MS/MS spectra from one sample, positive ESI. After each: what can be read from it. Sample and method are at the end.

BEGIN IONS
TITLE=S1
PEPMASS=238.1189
70.0657 232 C4H8N+
71.0495 65 C4H7O+
79.0578 90
89.0596 109
91.0553 71 C7H7+
95.0626 74 C5H7N2+
95.0862 55 C7H11+
97.0799 83
98.0603 389 C5H8NO+
107.0438 65 C2H7N2O3+
119.0509 58 C8H7O+
119.0871 50 C9H11+
120.0858 67
121.0640 69
122.0589 78 C7H8NO+
122.0974 227 C8H12N+
123.0814 196 C8H11O+
125.0713 880 C6H9N2O+
126.0731 116
132.0513 51
137.0970 151 C9H13O+
139.0071 49
146.0587 236 C9H8NO+
146.0948 93
150.0943 95
154.0747 297
161.0579 53
167.1185 820 C9H15N2O+
167.9939 51
168.1216 84
173.0652 57
192.1015 79
193.0989 50 C10H13N2O2+
195.1128 999 C10H15N2O2+
196.1157 92
221.1160 57
END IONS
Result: Ion formula probably C11H16N3O3+. Retention time: 0.5 min.

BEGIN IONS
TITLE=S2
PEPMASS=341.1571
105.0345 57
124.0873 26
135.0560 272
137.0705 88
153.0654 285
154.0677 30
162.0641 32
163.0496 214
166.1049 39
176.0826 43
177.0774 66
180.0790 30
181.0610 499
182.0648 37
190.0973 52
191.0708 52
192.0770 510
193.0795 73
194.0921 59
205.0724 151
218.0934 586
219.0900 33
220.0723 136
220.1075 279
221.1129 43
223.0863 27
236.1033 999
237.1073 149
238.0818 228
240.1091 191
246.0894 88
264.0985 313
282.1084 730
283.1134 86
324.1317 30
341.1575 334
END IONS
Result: No confident formula. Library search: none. Retention time: 0.7 min.

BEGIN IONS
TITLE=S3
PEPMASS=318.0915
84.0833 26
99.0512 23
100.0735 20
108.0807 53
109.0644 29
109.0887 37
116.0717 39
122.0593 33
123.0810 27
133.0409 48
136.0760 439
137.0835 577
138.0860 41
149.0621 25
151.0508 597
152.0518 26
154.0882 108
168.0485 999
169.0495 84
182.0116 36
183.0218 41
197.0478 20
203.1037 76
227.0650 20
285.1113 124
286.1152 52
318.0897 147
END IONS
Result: Ranked ion formulas (unconfirmed): C15H16N3O3S+ 0.78. If right, neutral C15H15N3O3S, [M+H]+. If C15H16N3O3S+: assigned ions: 183.0218 C7H7N2O2S+, 168.0485 C8H10NOS+, 154.0882 C8H12NO2+, 151.0508 C7H7N2O2+, 136.0760 C8H10NO+, 133.0409 C7H5N2O+, 108.0807 C7H10N+. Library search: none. Retention time: 0.8 min.

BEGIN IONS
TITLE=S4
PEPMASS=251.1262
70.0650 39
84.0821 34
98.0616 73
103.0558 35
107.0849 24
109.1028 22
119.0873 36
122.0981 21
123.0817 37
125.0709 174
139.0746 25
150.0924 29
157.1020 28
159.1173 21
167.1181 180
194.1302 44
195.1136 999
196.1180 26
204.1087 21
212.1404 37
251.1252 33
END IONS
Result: No confident formula. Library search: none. Retention time: 0.8 min.

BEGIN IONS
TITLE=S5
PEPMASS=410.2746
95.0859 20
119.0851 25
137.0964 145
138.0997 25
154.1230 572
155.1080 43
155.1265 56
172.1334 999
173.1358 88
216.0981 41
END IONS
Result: Ranked ion formulas (unconfirmed): C23H40NO3S+ 0.53. If right, neutral C23H39NO3S, [M+H]+. If C23H40NO3S+: main product ions: 172.1334 C9H18NO2+, 155.1080 C9H15O2+, 154.1230 C9H16NO+, 137.0964 C9H13O+. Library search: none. Retention time: 1.0 min.

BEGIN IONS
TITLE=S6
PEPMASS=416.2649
137.0964 168 C9H13O+
154.1228 450 C9H16NO+
155.1084 32
155.1253 47
172.1335 999 C9H18NO2+
173.1370 112
END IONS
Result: Ion formula probably C21H38NO7+. Retention time: 1.1 min.

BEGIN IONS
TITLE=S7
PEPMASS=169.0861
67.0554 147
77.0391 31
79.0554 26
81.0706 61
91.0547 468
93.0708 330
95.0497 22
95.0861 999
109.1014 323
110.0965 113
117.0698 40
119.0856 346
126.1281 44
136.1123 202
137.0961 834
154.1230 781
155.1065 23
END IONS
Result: Composition C9H13O3+; not identified further. Retention time: 1.1 min.

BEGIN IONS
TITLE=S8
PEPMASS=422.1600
137.0962 28
138.0522 31
139.0042 27
146.0576 25
153.1277 26
154.1236 119 C9H16NO+
155.1307 28
172.1346 189 C9H18NO2+
182.0567 442
192.0760 64 C9H10N3O2+
210.0880 999
211.0924 62
214.1067 29
235.0932 24
237.1094 33
239.0862 26
249.1079 45 C15H18ClO+
251.1288 73
252.1262 43
253.1192 24
253.1414 36
339.2010 27
389.1749 38
420.1263 39
422.1608 493 C19H25ClN5O4+ (precursor)
END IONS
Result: C19H25ClN5O4+; most likely C19H24ClN5O4 as [M+H]+. No structure assigned. Likely class: Diazinanes. Retention time: 1.3 min.
Structure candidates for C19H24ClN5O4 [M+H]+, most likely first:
  50% O=c1n(CCCN2CCN(c3ccc(O)c(Cl)c3)CC2)nc2n1C=CC(O)C2O
  50% not listed

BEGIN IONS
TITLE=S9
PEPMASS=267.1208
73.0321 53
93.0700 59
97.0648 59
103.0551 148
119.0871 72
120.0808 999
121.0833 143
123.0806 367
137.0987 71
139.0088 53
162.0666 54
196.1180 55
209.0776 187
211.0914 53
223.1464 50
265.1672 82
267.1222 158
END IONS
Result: No confident formula. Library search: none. Retention time: 1.7 min.

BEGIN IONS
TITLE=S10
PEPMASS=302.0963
108.0818 106 C7H10N+
109.0888 27
135.0556 502 C7H7N2O+
136.0762 632 C8H10NO+
137.0840 329
138.0884 31
140.0544 22
154.0863 117 C8H12NO2+
167.0278 34
168.0479 999 C8H10NOS+
169.0511 74
170.0446 49
268.1083 30
269.1155 184
302.0959 118 C15H16N3O2S+ (precursor)
END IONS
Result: Tentatively Cc1c[nH]c(CSc2nc3ccc(O)cc3[nH]2)c(C)c1=O (C15H15N3O2S, [M+H]+). Likely class: Benzimidazoles. Retention time: 1.9 min.
Structure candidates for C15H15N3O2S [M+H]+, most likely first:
  57% Cc1c[nH]c(CSc2nc3ccc(O)cc3[nH]2)c(C)c1=O
  4% COc1ccnc(CSc2nc3c(O)cccc3[nH]2)c1C (in silico)
  39% not listed

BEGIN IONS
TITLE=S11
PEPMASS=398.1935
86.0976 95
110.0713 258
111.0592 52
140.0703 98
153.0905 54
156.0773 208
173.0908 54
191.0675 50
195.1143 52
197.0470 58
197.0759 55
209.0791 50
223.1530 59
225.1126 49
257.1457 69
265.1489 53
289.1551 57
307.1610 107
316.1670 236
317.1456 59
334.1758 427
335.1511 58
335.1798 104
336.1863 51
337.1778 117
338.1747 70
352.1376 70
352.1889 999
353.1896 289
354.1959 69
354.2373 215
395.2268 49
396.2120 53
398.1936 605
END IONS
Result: Neutral losses: CH2O2 to 352.1889, CH2O2 + H2O to 334.1758. By mass alone: 86.0976 C5H12N+. Ranked ion formulas (unconfirmed): C18H28N3O7+ 0.47; C19H32N3O2S2+ 0.13; C22H28N3O2S+ 0.12. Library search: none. Retention time: 3.0 min.

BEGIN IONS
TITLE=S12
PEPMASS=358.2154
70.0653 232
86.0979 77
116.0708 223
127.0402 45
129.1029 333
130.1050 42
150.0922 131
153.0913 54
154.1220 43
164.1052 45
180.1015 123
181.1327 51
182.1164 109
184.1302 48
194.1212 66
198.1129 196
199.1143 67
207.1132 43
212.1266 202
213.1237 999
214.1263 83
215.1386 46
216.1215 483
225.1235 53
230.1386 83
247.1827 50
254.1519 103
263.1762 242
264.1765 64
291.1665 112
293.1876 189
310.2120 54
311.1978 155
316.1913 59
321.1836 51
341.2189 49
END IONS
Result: By mass alone: 116.0708 C5H10NO2+, 86.0979 C5H12N+, 70.0653 C4H8N+. Commonly read as 70.0653 (proline immonium), though other structures fit. No confident formula. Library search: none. Retention time: 3.0 min.

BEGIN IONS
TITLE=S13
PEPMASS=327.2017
89.0610 999 C4H9O2+ from *CCOCCO
91.0553 162 C7H7+
105.0728 84
107.0851 67 C8H11+
110.0696 193
119.0464 64
123.0804 164 C8H11O+
133.0871 565 C6H13O3+ from *CCOCCOCCO
136.0756 755
137.0791 82
139.0789 77
149.0607 62 C9H9O2+
152.0767 63
154.1156 68
159.1146 104
177.1104 71
182.0866 57
213.0837 57
219.0462 55
235.0589 95
269.1389 55
307.1077 57
312.1810 79
325.1219 74
325.1664 95
325.1944 147
END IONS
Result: Best structure, with high confidence: heptaethylene glycol, OCCOCCOCCOCCOCCOCCOCCO (C14H30O8, [M+H]+). Likely class: Organooxygen compounds. A better scan would help confirm this. Retention time: 3.1 min.
Structure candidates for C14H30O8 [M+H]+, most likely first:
  92% heptaethylene glycol, OCCOCCOCCOCCOCCOCCOCCO
  8% not listed

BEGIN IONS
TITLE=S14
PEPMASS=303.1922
86.0983 53 C5H12N+
91.0547 59 C7H7+
95.0866 116 C7H11+
98.0957 80 C6H12N+
102.0554 45 C4H8NO2+
110.0733 52
118.0659 39
119.0863 96 C9H11+
123.0820 85 C8H11O+
130.0521 40 C5H8NO3+
132.0567 31
137.0950 115 C9H13O+
138.0966 48
144.1019 999 C7H14NO2+
144.1404 45 C8H18NO+
145.1043 47
147.0821 34
149.0963 36
154.1222 528 C9H16NO+
155.1238 31
159.1164 52 C12H15+
168.0475 43
172.1321 67 C9H18NO2+
173.1327 45 C13H17+
175.1487 33
192.1416 33
197.0820 30
198.0832 39
200.0668 41
201.1274 32
209.1213 37
219.1492 72 C13H19N2O+
266.1398 52
284.1550 62
286.2068 35
301.1310 59
END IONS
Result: C14H27N2O5+; most likely C14H26N2O5 as [M+H]+. No structure assigned. A better scan would help confirm this. Retention time: 3.1 min.

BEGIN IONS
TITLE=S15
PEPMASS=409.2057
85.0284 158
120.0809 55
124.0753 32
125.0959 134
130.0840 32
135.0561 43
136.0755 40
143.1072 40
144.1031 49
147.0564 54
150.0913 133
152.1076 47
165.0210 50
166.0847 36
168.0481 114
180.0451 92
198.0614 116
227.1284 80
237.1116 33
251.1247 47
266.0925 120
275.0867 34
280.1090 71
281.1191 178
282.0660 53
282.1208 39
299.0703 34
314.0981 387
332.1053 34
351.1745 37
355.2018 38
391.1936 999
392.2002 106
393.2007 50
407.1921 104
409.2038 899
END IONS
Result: Neutral losses: H2O to 391.1936. Ranked ion formulas (unconfirmed): C23H26FN4O2+ 0.67; C20H27F2N4O3+ 0.11. If right, neutral C23H25FN4O2, [M+H]+. If C23H26FN4O2+: fragment formulas: 391.1936 C23H24FN4O+, 282.0660 C15H9FN3O2+, 281.1191 C16H14FN4+, 280.1090 C16H14N3O2+, 266.0925 C15H12N3O2+, 251.1247 C18H16F+, 168.0481 C8H7FNO2+, 144.1031 C7H14NO2+, 125.0959 C8H13O+, 85.0284 C4H5O2+. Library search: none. Retention time: 3.2 min.

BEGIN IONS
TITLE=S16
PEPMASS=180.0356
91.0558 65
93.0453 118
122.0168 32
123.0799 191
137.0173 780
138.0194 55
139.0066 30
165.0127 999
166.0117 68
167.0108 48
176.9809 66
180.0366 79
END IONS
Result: No confident formula. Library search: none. Retention time: 3.3 min.

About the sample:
Source: Homo sapiens
Mass spectrometer: maXis
Sample: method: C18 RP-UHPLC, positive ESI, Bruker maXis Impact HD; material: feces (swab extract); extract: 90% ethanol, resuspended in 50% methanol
Dataset: feeding study
